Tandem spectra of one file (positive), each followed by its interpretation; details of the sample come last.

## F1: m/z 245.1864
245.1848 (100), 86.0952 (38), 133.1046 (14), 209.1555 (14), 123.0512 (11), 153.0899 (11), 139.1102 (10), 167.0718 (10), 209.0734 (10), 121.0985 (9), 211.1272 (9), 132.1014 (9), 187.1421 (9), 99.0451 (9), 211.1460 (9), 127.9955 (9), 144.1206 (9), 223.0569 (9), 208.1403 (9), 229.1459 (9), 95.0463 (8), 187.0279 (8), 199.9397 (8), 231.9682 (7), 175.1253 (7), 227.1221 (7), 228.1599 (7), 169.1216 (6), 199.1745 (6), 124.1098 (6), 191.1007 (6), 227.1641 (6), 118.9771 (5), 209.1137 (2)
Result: Composition C12H25N2O3+; not identified further. This scan alone may not settle the call. tR 2.2 min.

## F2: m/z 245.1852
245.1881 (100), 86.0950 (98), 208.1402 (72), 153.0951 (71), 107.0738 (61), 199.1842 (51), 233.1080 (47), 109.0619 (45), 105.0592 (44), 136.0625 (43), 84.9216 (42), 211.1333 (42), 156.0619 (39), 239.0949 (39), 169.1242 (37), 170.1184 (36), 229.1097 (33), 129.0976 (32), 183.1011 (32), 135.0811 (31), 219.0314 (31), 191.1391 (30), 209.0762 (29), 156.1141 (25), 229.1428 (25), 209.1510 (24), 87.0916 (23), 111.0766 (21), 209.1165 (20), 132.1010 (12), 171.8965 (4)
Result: Fragments with one fitting formula: 170.1184 C9H16NO2+, 87.0916 C4H11N2+. tR 2.2 min.

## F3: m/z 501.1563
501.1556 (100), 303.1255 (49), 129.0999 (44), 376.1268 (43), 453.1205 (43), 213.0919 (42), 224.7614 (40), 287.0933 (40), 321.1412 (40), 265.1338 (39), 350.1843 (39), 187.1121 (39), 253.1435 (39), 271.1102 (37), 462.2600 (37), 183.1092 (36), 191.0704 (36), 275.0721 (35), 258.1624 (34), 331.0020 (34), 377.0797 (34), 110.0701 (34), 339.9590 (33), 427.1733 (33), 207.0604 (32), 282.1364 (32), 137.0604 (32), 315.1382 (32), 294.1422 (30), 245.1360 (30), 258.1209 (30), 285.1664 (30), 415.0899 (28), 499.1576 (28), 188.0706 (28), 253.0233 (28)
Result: Composition C20H30NaO13+; not identified further. This ion alone may not settle the call. tR 2.2 min.

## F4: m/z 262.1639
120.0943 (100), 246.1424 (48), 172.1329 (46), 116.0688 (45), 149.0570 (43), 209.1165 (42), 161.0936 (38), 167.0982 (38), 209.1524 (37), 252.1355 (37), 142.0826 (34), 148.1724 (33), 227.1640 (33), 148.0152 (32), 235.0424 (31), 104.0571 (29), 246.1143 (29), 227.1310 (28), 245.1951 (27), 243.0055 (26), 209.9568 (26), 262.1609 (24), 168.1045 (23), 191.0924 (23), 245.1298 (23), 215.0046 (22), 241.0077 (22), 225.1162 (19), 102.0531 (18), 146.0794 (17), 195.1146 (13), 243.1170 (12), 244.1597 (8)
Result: Ion formula probably C12H24NO5+. This scan alone may not settle the call. Much of the strong signal is not assigned to this ion. tR 2.2 min.

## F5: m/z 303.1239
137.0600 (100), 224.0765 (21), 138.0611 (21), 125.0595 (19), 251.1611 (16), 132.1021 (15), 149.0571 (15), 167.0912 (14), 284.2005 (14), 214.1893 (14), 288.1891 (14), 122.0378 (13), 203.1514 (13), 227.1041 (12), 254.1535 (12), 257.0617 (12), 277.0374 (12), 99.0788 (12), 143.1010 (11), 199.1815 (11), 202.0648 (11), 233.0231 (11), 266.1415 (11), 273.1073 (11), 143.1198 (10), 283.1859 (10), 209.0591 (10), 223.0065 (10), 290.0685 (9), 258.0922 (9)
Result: Ion formula probably C17H19O5+. This scan alone may not settle the call. Much of the strong signal is not assigned to this ion. tR 2.3 min.

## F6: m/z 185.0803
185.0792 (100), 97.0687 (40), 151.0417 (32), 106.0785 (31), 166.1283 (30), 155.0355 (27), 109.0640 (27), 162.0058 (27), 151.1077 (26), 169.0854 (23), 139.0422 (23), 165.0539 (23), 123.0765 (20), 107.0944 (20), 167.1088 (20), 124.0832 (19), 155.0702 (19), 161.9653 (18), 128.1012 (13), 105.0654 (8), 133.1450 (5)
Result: Composition C9H13O4+; not identified further. This scan alone may not settle the call. Much of the strong signal is not assigned to this ion. tR 2.3 min.

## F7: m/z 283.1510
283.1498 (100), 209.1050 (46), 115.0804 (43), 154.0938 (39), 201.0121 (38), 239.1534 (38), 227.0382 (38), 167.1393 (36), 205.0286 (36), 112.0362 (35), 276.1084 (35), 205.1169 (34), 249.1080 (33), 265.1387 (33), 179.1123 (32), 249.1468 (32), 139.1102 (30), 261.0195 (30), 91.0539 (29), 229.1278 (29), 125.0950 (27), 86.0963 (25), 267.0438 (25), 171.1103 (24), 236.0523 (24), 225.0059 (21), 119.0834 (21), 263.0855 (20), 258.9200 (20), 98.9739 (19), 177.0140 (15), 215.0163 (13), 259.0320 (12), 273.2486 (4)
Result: Fragments with one fitting formula: 91.0539 C7H7+, 86.0963 C5H12N+. Possible markers: 91.0539 (benzyl or tropylium), 86.0963 (leucine or isoleucine immonium). tR 2.3 min.

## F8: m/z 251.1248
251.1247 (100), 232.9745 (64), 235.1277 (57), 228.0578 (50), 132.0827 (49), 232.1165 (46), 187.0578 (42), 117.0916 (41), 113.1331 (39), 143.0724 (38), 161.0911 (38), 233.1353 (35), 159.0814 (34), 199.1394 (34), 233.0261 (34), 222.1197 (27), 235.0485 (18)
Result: Ion formula probably C12H20NaO4+. This scan alone may not settle the call. Much of the strong signal is not assigned to this ion. tR 2.3 min.

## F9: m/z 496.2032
185.0805 (100, C9H13O4+), 186.0856 (17), 347.1310 (16, C15H23O9+ loss of C5H11NO4), 317.1218 (13, C14H21O8+ loss of C6H13NO5), 170.0550 (10), 299.1136 (9, C14H19O7+ loss of C6H15NO6), 251.0903 (8, C13H15O5+), 133.0503 (8, C5H9O4+), 315.1525 (7), 263.0908 (7, C14H15O5+), 153.0549 (7, C8H9O3+), 115.0409 (7), 125.0662 (7), 178.0603 (5), 148.0588 (5), 223.0906 (5), 86.0964 (5), 209.1252 (5), 129.0638 (5), 167.0666 (5), 275.0953 (5, C8H19O10+), 281.1056 (5), 341.0891 (5), 166.0822 (5), 282.1432 (5), 318.1329 (4, C17H20NO5+ loss of C3H14O8), 496.2061 (4, C20H34NO13+ (precursor)), 141.0892 (4), 230.1371 (4, C11H20NO4+), 245.1891 (4, C17H25O+), 137.0569 (4), 283.1508 (4), 383.1299 (4), 76.9528 (4)
Result: Likely Kelampayoside A, COc1cc(OC2OC(COC3OCC(O)(CO)C3O)C(O)C(O)C2O)cc(OC)c1OC or a close isomer (C20H30O13, [M+NH4]+). tR 2.3 min.
Structure candidates for C20H30O13 [M+NH4]+, most likely first: Kelampayoside A, COc1cc(OC2OC(COC3OCC(O)(CO)C3O)C(O)C(O)C2O)cc(OC)c1OC (11%); other (89%)

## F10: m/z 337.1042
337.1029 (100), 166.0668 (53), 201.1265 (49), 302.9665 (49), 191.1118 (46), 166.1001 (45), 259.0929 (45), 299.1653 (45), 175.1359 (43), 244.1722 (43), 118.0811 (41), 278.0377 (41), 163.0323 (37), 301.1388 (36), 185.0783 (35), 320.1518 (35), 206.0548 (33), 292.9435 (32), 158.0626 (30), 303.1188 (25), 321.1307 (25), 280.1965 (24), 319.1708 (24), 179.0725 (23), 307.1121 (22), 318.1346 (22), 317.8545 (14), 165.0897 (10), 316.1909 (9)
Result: Composition C18H18NaO5+; not identified further. This ion alone may not settle the call. Much of the strong signal is not assigned to this ion. tR 2.3 min.

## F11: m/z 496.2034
185.0804 (100, C9H13O4+), 317.1230 (43, C14H21O8+ loss of C6H13NO5), 227.0918 (33, C11H15O5+), 347.1364 (29, C18H21NO6+•), 133.0487 (23, C5H9O4+), 209.0831 (23, C14H11NO+•), 251.0930 (22), 186.0822 (22), 163.0586 (18), 494.1783 (17), 259.1570 (17, C16H21NO2+•), 281.0991 (16), 421.2082 (15, C19H33O10+ loss of CHNO3), 251.1292 (15, C14H19O4+), 489.7689 (15), 241.0912 (14, C8H17O8+), 293.1307 (14), 493.4846 (14), 494.2826 (14), 318.1258 (14), 263.1082 (14, C18H15O2+), 249.1113 (14, C14H17O4+), 120.0864 (13), 155.0860 (13, C12H11+), 299.0038 (13), 339.0619 (13), 118.0768 (13, C9H10+•), 146.0531 (13), 181.0518 (13, C12H7NO+•), 265.1469 (13, C18H19NO+•), 494.0678 (13), 167.0803 (13), 493.7762 (13), 133.0670 (13), 211.0818 (13, C7H15O7+), 447.7456 (12)
Result: Ion formula probably C20H34NO13+. tR 2.3 min.

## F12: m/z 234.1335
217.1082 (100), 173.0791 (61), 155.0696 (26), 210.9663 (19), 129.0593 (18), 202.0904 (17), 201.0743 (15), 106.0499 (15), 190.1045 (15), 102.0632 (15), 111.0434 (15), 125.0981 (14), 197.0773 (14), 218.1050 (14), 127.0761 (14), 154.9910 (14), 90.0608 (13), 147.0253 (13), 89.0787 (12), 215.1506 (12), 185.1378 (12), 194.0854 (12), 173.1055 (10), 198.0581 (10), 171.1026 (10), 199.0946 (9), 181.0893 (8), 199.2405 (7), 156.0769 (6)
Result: Composition C10H20NO5+; not identified further. Much of the strong signal is not assigned to this ion. tR 2.3 min.

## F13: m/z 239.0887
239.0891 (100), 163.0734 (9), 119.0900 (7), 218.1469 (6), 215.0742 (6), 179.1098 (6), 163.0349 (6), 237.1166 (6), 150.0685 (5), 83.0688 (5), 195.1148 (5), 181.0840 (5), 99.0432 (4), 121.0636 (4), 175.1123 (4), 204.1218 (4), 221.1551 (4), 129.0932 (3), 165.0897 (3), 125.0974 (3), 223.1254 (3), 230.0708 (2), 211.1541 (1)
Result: Ion formula probably C10H16NaO5+. This ion alone may not settle the call. tR 2.3 min.

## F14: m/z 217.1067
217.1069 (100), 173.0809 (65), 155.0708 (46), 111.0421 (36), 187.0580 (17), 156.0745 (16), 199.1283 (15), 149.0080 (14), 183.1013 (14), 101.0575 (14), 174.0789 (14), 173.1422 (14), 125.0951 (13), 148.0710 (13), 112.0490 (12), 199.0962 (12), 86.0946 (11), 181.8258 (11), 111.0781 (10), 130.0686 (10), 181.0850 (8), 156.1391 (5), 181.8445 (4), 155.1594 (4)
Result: Losses from the precursor: H2O to 199.0962, 2 H2O to 181.0850. Fragments with one fitting formula: 155.0708 C8H11O3+. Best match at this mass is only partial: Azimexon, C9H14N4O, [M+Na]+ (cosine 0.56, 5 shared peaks). tR 2.3 min.

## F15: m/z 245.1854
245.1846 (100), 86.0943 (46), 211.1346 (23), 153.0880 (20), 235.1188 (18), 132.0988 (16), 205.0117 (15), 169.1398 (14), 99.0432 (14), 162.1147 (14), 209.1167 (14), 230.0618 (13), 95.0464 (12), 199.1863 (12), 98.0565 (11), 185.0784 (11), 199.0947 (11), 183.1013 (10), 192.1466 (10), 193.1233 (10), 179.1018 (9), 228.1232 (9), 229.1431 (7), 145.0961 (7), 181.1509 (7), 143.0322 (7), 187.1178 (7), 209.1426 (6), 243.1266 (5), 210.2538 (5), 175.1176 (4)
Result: Composition C12H25N2O3+; not identified further. This scan alone may not settle the call. Much of the strong signal is not assigned to this ion. tR 2.4 min.

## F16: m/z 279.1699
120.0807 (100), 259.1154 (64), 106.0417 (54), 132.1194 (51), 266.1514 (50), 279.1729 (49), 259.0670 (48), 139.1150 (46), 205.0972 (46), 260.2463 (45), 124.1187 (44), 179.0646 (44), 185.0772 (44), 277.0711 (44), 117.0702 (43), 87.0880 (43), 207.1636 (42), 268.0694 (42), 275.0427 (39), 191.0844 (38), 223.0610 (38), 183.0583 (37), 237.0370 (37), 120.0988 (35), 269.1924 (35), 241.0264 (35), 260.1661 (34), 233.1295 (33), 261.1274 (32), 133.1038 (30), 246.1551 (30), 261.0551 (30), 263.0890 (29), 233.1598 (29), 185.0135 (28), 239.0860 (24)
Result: Ion C15H23N2O3+, likely [M+H]+ of C15H22N2O3; structure open. Much of the strong signal is not assigned to this ion. tR 2.4 min.

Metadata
Study organism: Homo sapiens
MS platform: maXis
Preparation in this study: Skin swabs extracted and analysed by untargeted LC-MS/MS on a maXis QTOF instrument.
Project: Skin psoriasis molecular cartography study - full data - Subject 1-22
Keywords: Skin, Psoriasis
Accession: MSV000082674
